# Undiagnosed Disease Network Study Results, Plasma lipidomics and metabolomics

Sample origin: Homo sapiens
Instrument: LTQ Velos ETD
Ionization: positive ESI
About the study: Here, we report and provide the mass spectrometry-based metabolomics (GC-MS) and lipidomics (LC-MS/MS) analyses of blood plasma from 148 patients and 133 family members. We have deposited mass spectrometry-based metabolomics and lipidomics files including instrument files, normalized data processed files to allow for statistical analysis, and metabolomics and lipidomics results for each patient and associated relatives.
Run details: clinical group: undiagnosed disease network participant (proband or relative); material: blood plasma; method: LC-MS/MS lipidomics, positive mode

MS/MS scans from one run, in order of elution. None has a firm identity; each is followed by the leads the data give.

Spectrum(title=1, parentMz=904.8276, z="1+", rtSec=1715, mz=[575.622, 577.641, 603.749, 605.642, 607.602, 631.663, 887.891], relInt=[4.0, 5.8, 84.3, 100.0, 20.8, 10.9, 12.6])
Composition C57H110NO6+; not identified further. This scan alone may not settle the call.

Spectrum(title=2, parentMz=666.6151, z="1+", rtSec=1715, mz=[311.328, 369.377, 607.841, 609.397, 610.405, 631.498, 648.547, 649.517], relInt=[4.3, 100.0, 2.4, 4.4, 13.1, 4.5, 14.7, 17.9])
Composition C45H80NO2+; not identified further. This scan alone may not settle the call. Some main peaks are unassigned, so the spectrum may be mixed.

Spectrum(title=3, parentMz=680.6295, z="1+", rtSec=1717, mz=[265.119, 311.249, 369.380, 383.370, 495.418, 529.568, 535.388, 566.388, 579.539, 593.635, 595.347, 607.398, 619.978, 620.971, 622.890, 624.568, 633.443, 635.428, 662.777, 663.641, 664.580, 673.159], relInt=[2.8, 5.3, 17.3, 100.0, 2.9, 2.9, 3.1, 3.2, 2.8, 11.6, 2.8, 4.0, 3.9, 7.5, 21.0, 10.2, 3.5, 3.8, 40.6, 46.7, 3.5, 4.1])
Best ion formula, uncertain: C46H82NO2+.

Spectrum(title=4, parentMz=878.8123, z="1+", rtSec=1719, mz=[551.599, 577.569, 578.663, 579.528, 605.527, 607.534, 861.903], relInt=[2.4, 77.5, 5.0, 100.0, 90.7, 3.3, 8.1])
Composition C55H108NO6+; not identified further. This scan alone may not settle the call. Some main peaks are unassigned, so the spectrum may be mixed.

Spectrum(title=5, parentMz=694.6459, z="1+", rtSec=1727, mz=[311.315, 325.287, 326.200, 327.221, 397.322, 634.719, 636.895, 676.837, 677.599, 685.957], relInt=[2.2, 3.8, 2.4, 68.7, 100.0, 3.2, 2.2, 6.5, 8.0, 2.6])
Best ion formula, uncertain: C47H84NO2+. This scan alone may not settle the call. Some main peaks are unassigned, so the spectrum may be mixed.

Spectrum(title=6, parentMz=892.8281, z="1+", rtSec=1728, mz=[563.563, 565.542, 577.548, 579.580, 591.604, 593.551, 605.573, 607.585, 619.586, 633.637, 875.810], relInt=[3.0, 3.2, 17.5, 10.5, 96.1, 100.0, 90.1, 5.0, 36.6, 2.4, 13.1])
Composition C56H110NO6+; not identified further.
Fragment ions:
m/z 591.604 C40H79O2+

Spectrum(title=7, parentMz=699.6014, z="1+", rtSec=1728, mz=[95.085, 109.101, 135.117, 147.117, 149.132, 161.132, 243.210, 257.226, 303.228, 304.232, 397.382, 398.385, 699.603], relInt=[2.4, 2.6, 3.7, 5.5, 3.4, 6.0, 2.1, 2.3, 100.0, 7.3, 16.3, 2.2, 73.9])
Likely SE 29:1/18:2, CCCCCC=CCC=CCCCCCCCC(=O)OC1CCC2(C)C(=CCC3C2CCC2(C)C(C(C)CCC(CC)C(C)C)CCC32)C1 or a close isomer (C47H80O2, [M+Na]+).
Fragment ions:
m/z 699.603 precursor
m/z 397.382 C29H49+
m/z 303.228 C18H32NaO2+
m/z 161.132 C12H17+
m/z 147.117 C11H15+
Ranked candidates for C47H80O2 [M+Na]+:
SE 29:1/18:2, CCCCCC=CCC=CCCCCCCCC(=O)OC1CCC2(C)C(=CCC3C2CCC2(C)C(C(C)CCC(CC)C(C)C)CCC32)C1: 78%
none of these: 22%

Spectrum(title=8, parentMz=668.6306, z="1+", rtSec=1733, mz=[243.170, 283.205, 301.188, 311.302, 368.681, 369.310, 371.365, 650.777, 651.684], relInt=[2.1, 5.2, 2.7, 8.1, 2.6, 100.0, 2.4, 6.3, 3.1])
Composition C45H82NO2+; not identified further. This scan alone may not settle the call. Some main peaks are unassigned, so the spectrum may be mixed.

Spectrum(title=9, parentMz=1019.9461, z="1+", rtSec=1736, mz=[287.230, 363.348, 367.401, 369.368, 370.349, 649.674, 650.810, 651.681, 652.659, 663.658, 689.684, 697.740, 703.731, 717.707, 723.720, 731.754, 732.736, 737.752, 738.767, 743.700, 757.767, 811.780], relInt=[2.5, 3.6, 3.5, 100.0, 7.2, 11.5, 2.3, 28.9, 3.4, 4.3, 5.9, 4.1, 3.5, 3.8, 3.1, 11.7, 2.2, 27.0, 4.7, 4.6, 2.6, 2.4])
Best ion formula, uncertain: C72H123O2+. This scan alone may not settle the call. Some main peaks are unassigned, so the spectrum may be mixed.

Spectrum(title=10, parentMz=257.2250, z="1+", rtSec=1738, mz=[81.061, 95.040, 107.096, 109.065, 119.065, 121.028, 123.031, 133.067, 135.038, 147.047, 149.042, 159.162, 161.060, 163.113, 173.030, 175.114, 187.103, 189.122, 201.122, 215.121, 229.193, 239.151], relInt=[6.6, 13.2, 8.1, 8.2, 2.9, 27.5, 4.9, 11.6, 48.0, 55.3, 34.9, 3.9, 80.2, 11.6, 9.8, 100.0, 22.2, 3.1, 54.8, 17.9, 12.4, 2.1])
Composition C19H29+; not identified further. This scan alone may not settle the call. Some main peaks are unassigned, so the spectrum may be mixed.

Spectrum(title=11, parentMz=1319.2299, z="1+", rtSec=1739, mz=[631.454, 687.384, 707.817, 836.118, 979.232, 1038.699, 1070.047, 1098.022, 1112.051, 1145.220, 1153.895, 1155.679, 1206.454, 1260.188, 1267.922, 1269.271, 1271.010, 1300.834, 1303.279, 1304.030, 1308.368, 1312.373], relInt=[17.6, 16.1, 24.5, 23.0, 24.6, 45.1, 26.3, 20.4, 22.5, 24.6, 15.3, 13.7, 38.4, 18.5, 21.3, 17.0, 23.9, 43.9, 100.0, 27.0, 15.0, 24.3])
Composition C90H160NO4+; not identified further. Another ion of the same compound would help confirm this. Some main peaks are unassigned, so the spectrum may be mixed.

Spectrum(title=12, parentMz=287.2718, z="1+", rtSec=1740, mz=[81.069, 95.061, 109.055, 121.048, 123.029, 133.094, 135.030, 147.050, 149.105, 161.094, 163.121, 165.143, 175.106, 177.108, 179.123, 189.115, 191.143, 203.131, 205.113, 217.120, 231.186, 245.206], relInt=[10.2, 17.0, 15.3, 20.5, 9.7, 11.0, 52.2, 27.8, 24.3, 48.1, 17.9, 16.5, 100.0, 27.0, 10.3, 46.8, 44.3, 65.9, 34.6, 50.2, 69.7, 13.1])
Composition C21H35+; not identified further. This scan alone may not settle the call. Some main peaks are unassigned, so the spectrum may be mixed.

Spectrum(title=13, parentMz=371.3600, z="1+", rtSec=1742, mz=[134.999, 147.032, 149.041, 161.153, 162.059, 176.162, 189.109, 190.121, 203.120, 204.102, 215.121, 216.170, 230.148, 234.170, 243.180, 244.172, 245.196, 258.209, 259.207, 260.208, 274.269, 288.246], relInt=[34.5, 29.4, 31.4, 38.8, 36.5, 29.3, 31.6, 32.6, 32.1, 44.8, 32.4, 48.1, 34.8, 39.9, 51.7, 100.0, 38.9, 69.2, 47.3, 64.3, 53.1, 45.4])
Low-mass fragments fit 161.153 C9H21O2+.

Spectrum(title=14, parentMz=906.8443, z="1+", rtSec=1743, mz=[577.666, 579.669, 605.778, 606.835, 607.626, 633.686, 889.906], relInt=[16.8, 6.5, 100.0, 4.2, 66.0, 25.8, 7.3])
Best ion formula, uncertain: C57H112NO6+. This scan alone may not settle the call.

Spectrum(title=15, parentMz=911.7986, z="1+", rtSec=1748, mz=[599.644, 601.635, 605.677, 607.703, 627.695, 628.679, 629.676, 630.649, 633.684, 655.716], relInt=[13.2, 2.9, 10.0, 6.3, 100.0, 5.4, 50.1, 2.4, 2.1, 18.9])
Composition C57H108NaO6+; not identified further. This scan alone may not settle the call.

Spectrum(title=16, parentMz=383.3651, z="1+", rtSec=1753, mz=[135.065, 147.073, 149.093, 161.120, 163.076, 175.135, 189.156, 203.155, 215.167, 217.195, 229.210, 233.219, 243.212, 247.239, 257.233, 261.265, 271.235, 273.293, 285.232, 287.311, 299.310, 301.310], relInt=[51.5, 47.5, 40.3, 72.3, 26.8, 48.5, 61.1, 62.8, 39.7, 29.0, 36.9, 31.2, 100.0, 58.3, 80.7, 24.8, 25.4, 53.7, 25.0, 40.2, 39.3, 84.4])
Composition C28H47+; not identified further. This scan alone may not settle the call. Some main peaks are unassigned, so the spectrum may be mixed.

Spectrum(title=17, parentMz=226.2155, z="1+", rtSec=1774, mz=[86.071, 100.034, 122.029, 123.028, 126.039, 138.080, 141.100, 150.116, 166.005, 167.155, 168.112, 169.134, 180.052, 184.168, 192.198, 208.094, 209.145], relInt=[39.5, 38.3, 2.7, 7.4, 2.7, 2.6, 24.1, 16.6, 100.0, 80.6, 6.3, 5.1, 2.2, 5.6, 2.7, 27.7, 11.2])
No annotation.

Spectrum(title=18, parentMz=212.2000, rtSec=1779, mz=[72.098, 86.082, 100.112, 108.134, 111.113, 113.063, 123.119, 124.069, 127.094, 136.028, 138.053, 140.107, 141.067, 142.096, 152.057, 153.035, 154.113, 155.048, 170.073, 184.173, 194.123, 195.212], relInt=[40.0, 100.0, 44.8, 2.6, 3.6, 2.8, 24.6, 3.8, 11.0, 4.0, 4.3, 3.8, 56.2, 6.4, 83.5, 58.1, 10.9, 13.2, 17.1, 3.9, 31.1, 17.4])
Best ion formula, uncertain: C13H26NO+. This scan alone may not settle the call. Some main peaks are unassigned, so the spectrum may be mixed.

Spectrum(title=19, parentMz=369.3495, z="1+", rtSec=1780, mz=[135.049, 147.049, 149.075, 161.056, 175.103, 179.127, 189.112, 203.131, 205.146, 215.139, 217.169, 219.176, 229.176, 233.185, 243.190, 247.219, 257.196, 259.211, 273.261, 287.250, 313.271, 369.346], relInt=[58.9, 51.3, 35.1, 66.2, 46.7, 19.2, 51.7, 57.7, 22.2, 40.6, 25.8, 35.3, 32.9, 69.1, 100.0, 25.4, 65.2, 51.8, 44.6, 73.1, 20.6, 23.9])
Best ion formula, uncertain: C27H45+. This scan alone may not settle the call. Some main peaks are unassigned, so the spectrum may be mixed.

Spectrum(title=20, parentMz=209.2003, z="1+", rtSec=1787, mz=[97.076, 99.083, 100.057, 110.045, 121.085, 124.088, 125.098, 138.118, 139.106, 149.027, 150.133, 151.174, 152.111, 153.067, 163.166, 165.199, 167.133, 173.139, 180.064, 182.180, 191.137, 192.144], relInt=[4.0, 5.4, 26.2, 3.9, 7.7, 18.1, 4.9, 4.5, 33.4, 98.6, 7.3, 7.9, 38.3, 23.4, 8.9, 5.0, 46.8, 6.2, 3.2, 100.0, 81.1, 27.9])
Composition C13H25N2+; not identified further. This scan alone may not settle the call. Some main peaks are unassigned, so the spectrum may be mixed.

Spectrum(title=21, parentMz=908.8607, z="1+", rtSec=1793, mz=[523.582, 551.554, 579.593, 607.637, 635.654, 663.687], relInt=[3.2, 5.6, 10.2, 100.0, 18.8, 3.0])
C57H114NO6+; most likely C57H110O6 as [M+NH4]+. No structure assigned.
Fragment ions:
m/z 607.637 C41H83O2+

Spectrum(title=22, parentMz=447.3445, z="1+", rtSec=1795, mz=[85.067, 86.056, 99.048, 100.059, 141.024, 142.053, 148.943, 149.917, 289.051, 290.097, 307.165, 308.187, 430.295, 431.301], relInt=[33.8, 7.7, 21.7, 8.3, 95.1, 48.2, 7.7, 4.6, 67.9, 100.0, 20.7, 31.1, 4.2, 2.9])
Best ion formula, uncertain: C28H47O4+. This scan alone may not settle the call. Some main peaks are unassigned, so the spectrum may be mixed.
